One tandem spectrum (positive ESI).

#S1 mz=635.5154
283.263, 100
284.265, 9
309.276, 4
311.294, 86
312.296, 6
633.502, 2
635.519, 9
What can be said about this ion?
Tentative formulas, best first: C39H72O4P+, score 0.14. Retention 12.8 min.

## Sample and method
Source given for the study: Homo sapiens
Acquired on: maXis
Material: child mattress dust
Health: no asthma
Data set: Mattress Dust
